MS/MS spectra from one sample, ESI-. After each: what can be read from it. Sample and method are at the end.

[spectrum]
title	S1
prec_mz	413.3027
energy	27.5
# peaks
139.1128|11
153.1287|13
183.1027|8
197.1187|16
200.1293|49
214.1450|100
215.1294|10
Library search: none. Tentative formulas, best first: C22H41N2O5- 0.68. If C22H41N2O5-: fragment formulas: 215.1294 C11H19O4-, 214.1450 C11H20NO3-, 200.1293 C10H18NO3-, 197.1187 C11H17O3-, 183.1027 C10H15O3-, 153.1287 C10H17O-, 139.1128 C9H15O-.

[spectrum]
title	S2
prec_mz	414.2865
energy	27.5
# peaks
84.0454|6 C4H6NO-
102.0560|55 C4H8NO2-
193.1235|5 C12H17O2-
211.1341|3 C12H19O3-
212.1667|2 C12H22NO2-
224.2020|3 C14H26NO-
296.1873|4 C16H26NO4-
311.2234|4 C18H31O4-
314.1979|3 C16H28NO5-
414.2865|100 C22H40NO6- precursor
Ion formula probably C22H40NO6-.

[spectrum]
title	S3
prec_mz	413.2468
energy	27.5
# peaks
59.0139|100 C2H3O2-
Ion formula probably C23H38ClO4-.

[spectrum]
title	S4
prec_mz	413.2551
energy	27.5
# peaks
59.0138|100 C2H3O2-
97.0659|10 C6H9O-
139.0764|9 C8H11O2-
353.2344|19 C20H33O5- (loss of C2H4O2)
413.2556|5 C22H37O7- precursor
Ion formula probably C22H37O7-.

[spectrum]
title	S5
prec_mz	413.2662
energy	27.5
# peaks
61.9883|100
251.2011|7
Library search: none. Tentative formulas, best first: C21H37N2O6- 0.51.

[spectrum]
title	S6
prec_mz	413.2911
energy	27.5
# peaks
59.0138|100 C2H3O2-
Ion C23H41O6-, likely [M-H]- of C23H42O6; structure open.

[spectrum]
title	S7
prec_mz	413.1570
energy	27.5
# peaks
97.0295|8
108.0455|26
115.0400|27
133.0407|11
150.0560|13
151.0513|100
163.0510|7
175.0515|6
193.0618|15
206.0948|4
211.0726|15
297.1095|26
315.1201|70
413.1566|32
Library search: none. Tentative formulas, best first: C18H25N2O9- 0.61. The first would be C18H26N2O9 as [M-H]-. If C18H25N2O9-: fragment formulas: 315.1201 C13H19N2O7-, 297.1095 C13H17N2O6-, 211.0726 C9H11N2O4-, 193.0618 C9H9N2O3-, 175.0515 C9H7N2O2-, 163.0510 C8H7N2O2-, 151.0513 C7H7N2O2-, 150.0560 C8H8NO2-, 133.0407 C7H5N2O-, 115.0400 C5H7O3-, 108.0455 C6H6NO-, 97.0295 C5H5O2-.

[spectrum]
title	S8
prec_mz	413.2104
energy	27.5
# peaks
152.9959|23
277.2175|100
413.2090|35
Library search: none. Tentative formulas, best first: C21H34O6P- 0.37.

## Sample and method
Organism listed for the study: Coptis chinensis
Acquired on: Q Exactive
Study: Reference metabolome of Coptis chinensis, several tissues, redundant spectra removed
